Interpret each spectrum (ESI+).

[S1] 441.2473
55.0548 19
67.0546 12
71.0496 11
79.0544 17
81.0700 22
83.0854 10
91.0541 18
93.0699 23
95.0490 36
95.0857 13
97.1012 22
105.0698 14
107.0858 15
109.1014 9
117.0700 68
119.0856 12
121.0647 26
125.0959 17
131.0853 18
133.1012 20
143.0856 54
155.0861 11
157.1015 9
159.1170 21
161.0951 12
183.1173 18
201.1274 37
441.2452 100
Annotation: Best ion formula, uncertain: C21H38NaO8+. Another ion of the same compound would help confirm this. Estimated probability 0.71. It comes off at 4.0 min.
Annotated peaks: 441.2452: C21H38NaO8+ precursor; 201.1274: C14H17O+; 183.1173: C14H15+; 159.1170: C12H15+; 157.1015: C12H13+; 155.0861: C12H11+; 143.0856: C11H11+; 133.1012: C10H13+; 131.0853: C10H11+; 125.0959: C8H13O+; 121.0647: C8H9O+; 119.0856: C9H11+; 117.0700: C9H9+; 109.1014: C8H13+; 107.0858: C8H11+; 105.0698: C8H9+; 97.1012: C7H13+; 95.0857: C7H11+; 95.0490: C6H7O+; 93.0699: C7H9+; 91.0541: C7H7+; 83.0854: C6H11+; 81.0700: C6H9+; 79.0544: C6H7+; 71.0496: C4H7O+; 67.0546: C5H7+; 55.0548: C4H7+

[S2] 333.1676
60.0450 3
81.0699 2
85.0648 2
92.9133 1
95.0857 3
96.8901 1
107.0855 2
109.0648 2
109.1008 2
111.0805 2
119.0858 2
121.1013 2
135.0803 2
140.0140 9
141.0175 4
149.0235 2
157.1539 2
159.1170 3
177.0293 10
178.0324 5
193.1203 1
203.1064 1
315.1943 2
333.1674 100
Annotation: Best ion formula, uncertain: C17H26NaO5+. A better scan would help confirm this. It comes off at 4.1 min.

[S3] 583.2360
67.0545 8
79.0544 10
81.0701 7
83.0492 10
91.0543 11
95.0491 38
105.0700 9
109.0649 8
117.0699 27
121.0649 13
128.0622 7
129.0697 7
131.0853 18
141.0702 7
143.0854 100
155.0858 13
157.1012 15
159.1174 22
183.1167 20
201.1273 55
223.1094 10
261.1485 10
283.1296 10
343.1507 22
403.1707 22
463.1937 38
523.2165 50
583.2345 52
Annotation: Best ion formula, uncertain: C26H40NaO13+. Estimated probability 0.74. It comes off at 4.1 min.
Annotated peaks: 583.2345: C26H40NaO13+ precursor; 463.1937: C22H32NaO9+; 343.1507: C18H24NaO5+; 283.1296: C16H20NaO3+; 261.1485: C16H21O3+; 223.1094: C14H16NaO+; 201.1273: C14H17O+; 183.1167: C14H15+; 159.1174: C12H15+; 157.1012: C12H13+; 155.0858: C12H11+; 143.0854: C11H11+; 141.0702: C11H9+; 131.0853: C10H11+; 129.0697: C10H9+; 121.0649: C8H9O+; 117.0699: C9H9+; 109.0649: C7H9O+; 105.0700: C8H9+; 95.0491: C6H7O+; 91.0543: C7H7+; 83.0492: C5H7O+; 81.0701: C6H9+; 79.0544: C6H7+; 67.0545: C5H7+

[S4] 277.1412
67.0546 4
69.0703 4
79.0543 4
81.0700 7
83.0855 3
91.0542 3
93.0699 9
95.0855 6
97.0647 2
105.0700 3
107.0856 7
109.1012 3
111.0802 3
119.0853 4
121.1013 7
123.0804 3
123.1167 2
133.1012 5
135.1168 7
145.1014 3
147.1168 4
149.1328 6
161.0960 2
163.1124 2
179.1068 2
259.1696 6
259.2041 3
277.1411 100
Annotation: C14H22NaO4+; most likely C14H22O4 as [M+Na]+. No structure assigned. Estimated probability 0.87. It comes off at 4.1 min.
Annotated peaks: 277.1411: C14H22NaO4+ precursor; 179.1068: C11H15O2+ (C3H7NaO2 lost); 163.1124: C11H15O+; 161.0960: C11H13O+; 149.1328: C11H17+; 147.1168: C11H15+; 145.1014: C11H13+; 135.1168: C10H15+; 133.1012: C10H13+; 123.1167: C9H15+; 123.0804: C8H11O+; 121.1013: C9H13+; 119.0853: C9H11+; 111.0802: C7H11O+; 109.1012: C8H13+; 107.0856: C8H11+; 105.0700: C8H9+; 97.0647: C6H9O+; 95.0855: C7H11+; 93.0699: C7H9+; 91.0542: C7H7+; 83.0855: C6H11+; 81.0700: C6H9+; 79.0543: C6H7+; 69.0703: C5H9+; 67.0546: C5H7+

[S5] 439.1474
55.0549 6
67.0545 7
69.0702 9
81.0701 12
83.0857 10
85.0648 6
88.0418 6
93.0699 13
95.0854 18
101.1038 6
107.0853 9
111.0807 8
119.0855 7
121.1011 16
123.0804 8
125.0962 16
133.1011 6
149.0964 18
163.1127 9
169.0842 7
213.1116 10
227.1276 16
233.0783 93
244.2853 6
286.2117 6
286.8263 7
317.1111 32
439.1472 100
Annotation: C21H24N2NaO7+; most likely C21H24N2O7 as [M+Na]+. No structure assigned. Likely class: Benzene and substituted derivatives. Estimated probability 0.81. It comes off at 4.1 min.
Annotated peaks: 439.1472: C21H24N2NaO7+ precursor; 317.1111: C14H18N2NaO5+; 233.0783: C11H14NaO4+; 227.1276: C12H19O4+; 213.1116: C11H17O4+; 169.0842: C7H14NaO3+; 163.1127: C11H15O+; 149.0964: C10H13O+; 133.1011: C10H13+; 125.0962: C8H13O+; 123.0804: C8H11O+; 121.1011: C9H13+; 119.0855: C9H11+; 111.0807: C7H11O+; 107.0853: C8H11+; 95.0854: C7H11+; 93.0699: C7H9+; 85.0648: C5H9O+; 83.0857: C6H11+; 81.0701: C6H9+; 69.0702: C5H9+; 67.0545: C5H7+; 55.0549: C4H7+

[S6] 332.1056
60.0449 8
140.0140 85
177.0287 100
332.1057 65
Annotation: Best ion formula, uncertain: C12H24NNaO4PS+. Estimated probability 0.52. It comes off at 4.1 min.
Annotated peaks: 332.1057: C12H24NNaO4PS+ precursor; 177.0287: C4H11NaO4P+; 60.0449: C2H6NO+

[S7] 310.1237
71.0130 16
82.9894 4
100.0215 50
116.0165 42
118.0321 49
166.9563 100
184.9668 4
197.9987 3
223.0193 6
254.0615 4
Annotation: Best ion formula, uncertain: C12H25NO4PS+. Estimated probability 0.67. It comes off at 4.1 min.
Annotated peaks: 223.0193: C7H12O4PS+ (C5H13N lost); 166.9563: C3H4O4PS+; 118.0321: C4H8NOS+; 116.0165: C4H6NOS+; 100.0215: C4H6NS+
Possible structures for C12H24NO4PS [M+H]+ (probability): 0.13 CCCCOP(=O)(OCCCC)SC=CC(=O)NC (in silico); 0.87 other

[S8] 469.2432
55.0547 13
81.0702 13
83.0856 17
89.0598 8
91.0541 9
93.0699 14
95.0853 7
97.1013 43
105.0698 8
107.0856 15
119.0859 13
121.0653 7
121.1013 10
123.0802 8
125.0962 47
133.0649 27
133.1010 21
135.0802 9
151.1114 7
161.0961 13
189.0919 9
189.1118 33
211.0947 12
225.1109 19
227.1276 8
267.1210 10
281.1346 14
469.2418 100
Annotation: Low-mass fragments fit 151.1114 C10H15O+, 135.0802 C9H11O+, 133.1010 C10H13+, 125.0962 C8H13O+, 123.0802 C8H11O+, 121.1013 C9H13+, 121.0653 C8H9O+, 119.0859 C9H11+, 107.0856 C8H11+, 105.0698 C8H9+, 97.1013 C7H13+, 95.0853 C7H11+, 93.0699 C7H9+, 91.0541 C7H7+, 89.0598 C4H9O2+, 83.0856 C6H11+, 81.0702 C6H9+, 55.0547 C4H7+. Often a marker: 91.0541 (benzyl or tropylium), 89.0598 (polyethylene glycol unit); isomers are possible. No confident formula. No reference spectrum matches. It comes off at 4.1 min.

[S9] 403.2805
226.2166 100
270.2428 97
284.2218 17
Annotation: C20H39N2O6+; most likely C20H38N2O6 as [M+H]+. No structure assigned. Estimated probability 0.87. It comes off at 4.1 min.
Annotated peaks: 284.2218: C16H30NO3+; 270.2428: C16H32NO2+; 226.2166: C14H28NO+
Possible structures for C20H38N2O6 [M+H]+ (probability): 0.28 CCCCCCCCCCCC(=O)N(CCO)CCN(CC(=O)O)CC(=O)O; 0.08 CCCCCCCCCCCC(=O)NCCN(CCOCC(=O)O)CC(=O)O; 0.64 other

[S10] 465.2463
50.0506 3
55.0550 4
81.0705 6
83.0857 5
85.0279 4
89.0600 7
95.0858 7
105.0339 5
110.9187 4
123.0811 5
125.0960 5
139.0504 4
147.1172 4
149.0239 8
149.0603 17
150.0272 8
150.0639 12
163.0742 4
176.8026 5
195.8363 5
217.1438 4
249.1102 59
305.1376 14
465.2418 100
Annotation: Low-mass fragments fit 147.1172 C11H15+, 139.0504 C6H7N2O2+, 125.0960 C8H13O+, 95.0858 C7H11+, 89.0600 C4H9O2+, 85.0279 C4H5O2+, 83.0857 C6H11+. No confident formula. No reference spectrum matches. It comes off at 4.2 min.

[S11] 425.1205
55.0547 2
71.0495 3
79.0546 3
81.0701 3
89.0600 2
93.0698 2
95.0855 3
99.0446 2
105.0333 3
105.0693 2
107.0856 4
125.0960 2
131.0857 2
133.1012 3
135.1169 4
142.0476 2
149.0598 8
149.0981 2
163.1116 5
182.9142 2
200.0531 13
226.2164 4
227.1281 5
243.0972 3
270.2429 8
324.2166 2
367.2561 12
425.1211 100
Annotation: Best ion formula, uncertain: C21H22NaO8+. A better scan would help confirm this. Estimated probability 0.77. It comes off at 4.2 min.
Annotated peaks: 425.1211: C21H22NaO8+ precursor; 163.1116: C11H15O+; 149.0598: C9H9O2+; 135.1169: C10H15+; 133.1012: C10H13+; 131.0857: C10H11+; 125.0960: C8H13O+; 107.0856: C8H11+; 105.0693: C8H9+; 105.0333: C7H5O+; 99.0446: C5H7O2+; 95.0855: C7H11+; 93.0698: C7H9+; 89.0600: C4H9O2+; 81.0701: C6H9+; 79.0546: C6H7+; 71.0495: C4H7O+; 55.0547: C4H7+

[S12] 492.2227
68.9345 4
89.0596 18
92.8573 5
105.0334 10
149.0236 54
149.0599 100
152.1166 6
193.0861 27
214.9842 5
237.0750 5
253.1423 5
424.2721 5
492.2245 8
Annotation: C25H34NO9+; most likely C25H30O9 as [M+NH4]+. No structure assigned. Estimated probability 0.78. It comes off at 4.2 min.
Annotated peaks: 492.2245: C25H34NO9+ precursor; 237.0750: C12H13O5+; 193.0861: C11H13O3+; 149.0599: C9H9O2+; 149.0236: C8H5O3+; 105.0334: C7H5O+; 89.0596: C4H9O2+

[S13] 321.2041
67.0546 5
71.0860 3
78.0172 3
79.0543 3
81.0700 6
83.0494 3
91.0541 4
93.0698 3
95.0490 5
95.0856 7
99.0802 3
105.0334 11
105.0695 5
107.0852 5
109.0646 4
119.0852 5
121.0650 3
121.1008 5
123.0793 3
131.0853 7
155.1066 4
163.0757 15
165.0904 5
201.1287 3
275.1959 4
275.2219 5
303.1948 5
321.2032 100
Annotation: Losses from the precursor: H2O to 303.1948. Low-mass fragments fit 155.1066 C9H15O2+, 131.0853 C10H11+, 121.1008 C9H13+, 121.0650 C8H9O+, 119.0852 C9H11+, 109.0646 C7H9O+, 107.0852 C8H11+, 105.0695 C8H9+, 99.0802 C6H11O+, 95.0856 C7H11+, 95.0490 C6H7O+, 93.0698 C7H9+, 91.0541 C7H7+, 83.0494 C5H7O+, 81.0700 C6H9+, 79.0543 C6H7+, 71.0860 C5H11+, 67.0546 C5H7+. Often a marker: 91.0541 (benzyl or tropylium); isomers are possible. No confident formula. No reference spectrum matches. It comes off at 4.2 min.

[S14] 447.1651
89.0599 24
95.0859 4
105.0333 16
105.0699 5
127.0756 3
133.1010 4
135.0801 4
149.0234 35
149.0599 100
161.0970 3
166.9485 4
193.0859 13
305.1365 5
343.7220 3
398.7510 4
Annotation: Best ion formula, uncertain: C23H27O9+. Estimated probability 0.70. It comes off at 4.2 min.
Annotated peaks: 193.0859: C11H13O3+; 149.0599: C9H9O2+; 149.0234: C8H5O3+; 105.0699: C8H9+; 105.0333: C7H5O+; 89.0599: C4H9O2+
Possible structures for C23H26O9 [M+H]+ (probability): 0.09 O=C(OCCOCCOC(=O)c1ccccc1C(=O)OCCOCCO)c1ccccc1 (in silico); 0.03 O=C(OCCOCCOCCOCCOC(=O)c1ccccc1C(=O)O)c1ccccc1 (in silico); 0.88 other

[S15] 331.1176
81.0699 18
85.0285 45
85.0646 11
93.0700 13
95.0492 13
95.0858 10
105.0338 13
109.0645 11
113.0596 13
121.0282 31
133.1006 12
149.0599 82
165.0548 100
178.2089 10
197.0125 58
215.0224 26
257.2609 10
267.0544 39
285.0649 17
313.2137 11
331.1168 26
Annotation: Best ion formula, uncertain: C18H19O6+. Estimated probability 0.82. It comes off at 4.2 min.
Annotated peaks: 331.1168: C18H19O6+ precursor; 165.0548: C9H9O3+; 149.0599: C9H9O2+; 133.1006: C10H13+; 121.0282: C7H5O2+; 113.0596: C6H9O2+; 109.0645: C7H9O+; 105.0338: C7H5O+; 95.0858: C7H11+; 95.0492: C6H7O+; 93.0700: C7H9+; 85.0646: C5H9O+; 85.0285: C4H5O2+; 81.0699: C6H9+
Possible structures for C18H18O6 [M+H]+ (probability): 0.09 O=C(OCCOCCOC(=O)c1ccc(O)cc1)c1ccccc1 (in silico); 0.08 O=C(OCCOCCOC(=O)c1ccccc1O)c1ccccc1 (in silico); 0.83 other

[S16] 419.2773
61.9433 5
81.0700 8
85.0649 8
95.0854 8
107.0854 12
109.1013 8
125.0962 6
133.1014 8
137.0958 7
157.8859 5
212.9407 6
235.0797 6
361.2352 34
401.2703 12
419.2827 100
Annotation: Best ion formula, uncertain: C23H40NaO5+. Estimated probability 0.57. It comes off at 4.2 min.
Annotated peaks: 361.2352: C20H34NaO4+ (C3H6O lost); 137.0958: C9H13O+; 133.1014: C10H13+; 125.0962: C8H13O+; 109.1013: C8H13+; 107.0854: C8H11+; 95.0854: C7H11+; 85.0649: C5H9O+; 81.0700: C6H9+
Possible structures for C23H40O5 [M+Na]+ (probability): 0.13 CC1CCC2C3(C)COC(C)(C)OC3CCC2(C)C12CCC(CO)(CCO)O2; 0.06 Pimilprost, CCCCC(C)CC(O)C=CC1C(O)CC2CC(CCOCC(=O)OC)CC21; 0.81 other

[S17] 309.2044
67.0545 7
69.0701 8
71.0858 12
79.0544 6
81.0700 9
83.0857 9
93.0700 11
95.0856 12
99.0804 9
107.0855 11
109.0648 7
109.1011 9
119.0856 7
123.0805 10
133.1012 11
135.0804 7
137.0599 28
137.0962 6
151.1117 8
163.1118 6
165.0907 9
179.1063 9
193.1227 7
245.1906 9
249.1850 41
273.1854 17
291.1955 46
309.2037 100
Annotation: Low-mass fragments fit 163.1118 C11H15O+, 151.1117 C10H15O+, 137.0962 C9H13O+, 137.0599 C8H9O2+, 135.0804 C9H11O+, 133.1012 C10H13+, 123.0805 C8H11O+, 119.0856 C9H11+, 109.1011 C8H13+, 109.0648 C7H9O+, 107.0855 C8H11+, 99.0804 C6H11O+, 95.0856 C7H11+, 93.0700 C7H9+, 83.0857 C6H11+, 81.0700 C6H9+, 79.0544 C6H7+, 71.0858 C5H11+, 69.0701 C5H9+, 67.0545 C5H7+. No confident formula. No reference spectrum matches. It comes off at 4.3 min.

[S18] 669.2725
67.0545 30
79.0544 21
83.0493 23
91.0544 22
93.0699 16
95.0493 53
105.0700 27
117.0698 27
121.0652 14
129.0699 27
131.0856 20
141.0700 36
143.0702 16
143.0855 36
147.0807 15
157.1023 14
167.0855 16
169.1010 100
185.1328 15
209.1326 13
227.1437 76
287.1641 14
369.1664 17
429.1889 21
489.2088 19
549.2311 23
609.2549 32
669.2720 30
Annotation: C30H46NaO15+; most likely C30H46O15 as [M+Na]+. No structure assigned. Another ion of the same compound would help confirm this. Estimated probability 0.80. It comes off at 4.3 min.
Annotated peaks: 669.2720: C30H46NaO15+ precursor; 609.2549: C30H41O13+ (H5NaO2 lost); 549.2311: C26H38NaO11+; 489.2088: C24H34NaO9+; 429.1889: C22H30NaO7+; 369.1664: C20H26NaO5+; 287.1641: C18H23O3+; 227.1437: C16H19O+; 209.1326: C16H17+; 185.1328: C14H17+; 169.1010: C13H13+; 167.0855: C13H11+; 147.0807: C10H11O+; 143.0855: C11H11+; 143.0702: C7H11O3+; 141.0700: C11H9+; 131.0856: C10H11+; 129.0699: C10H9+; 121.0652: C8H9O+; 117.0698: C9H9+; 105.0700: C8H9+; 95.0493: C6H7O+; 93.0699: C7H9+; 91.0544: C7H7+; 83.0493: C5H7O+; 79.0544: C6H7+; 67.0545: C5H7+

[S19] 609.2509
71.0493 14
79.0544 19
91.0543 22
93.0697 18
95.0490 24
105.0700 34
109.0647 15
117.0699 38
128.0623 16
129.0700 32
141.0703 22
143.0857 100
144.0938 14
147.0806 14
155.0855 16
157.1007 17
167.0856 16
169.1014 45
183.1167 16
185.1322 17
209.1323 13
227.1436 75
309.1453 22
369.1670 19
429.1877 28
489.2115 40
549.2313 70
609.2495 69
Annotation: C28H42NaO13+; most likely C28H42O13 as [M+Na]+. No structure assigned. Estimated probability 0.85. It comes off at 4.3 min.
Annotated peaks: 609.2495: C28H42NaO13+ precursor; 549.2313: C26H38NaO11+ (C2H4O2 lost); 489.2115: C26H33O9+; 429.1877: C22H30NaO7+; 369.1670: C20H26NaO5+; 309.1453: C18H22NaO3+; 227.1436: C16H19O+; 209.1323: C16H17+; 185.1322: C14H17+; 183.1167: C14H15+; 169.1014: C13H13+; 167.0856: C13H11+; 157.1007: C12H13+; 155.0855: C12H11+; 147.0806: C10H11O+; 144.0938: C11H12+•; 143.0857: C11H11+; 141.0703: C11H9+; 129.0700: C10H9+; 128.0623: C10H8+•; 117.0699: C9H9+; 109.0647: C7H9O+; 105.0700: C8H9+; 95.0490: C6H7O+; 93.0697: C7H9+; 91.0543: C7H7+; 79.0544: C6H7+; 71.0493: C4H7O+

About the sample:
Sample origin: Homo sapiens
Acquired on: Q Exactive
This injection: material: skin swab; clinical group: Staphylococcus aureus device infection; time: day 12; treatment: bacteriophage therapy with antibiotics; method: C18 reverse phase, positive ESI, Q Exactive; extract: ethanol-water (1:1)
Project: Bacteriophage
Accession: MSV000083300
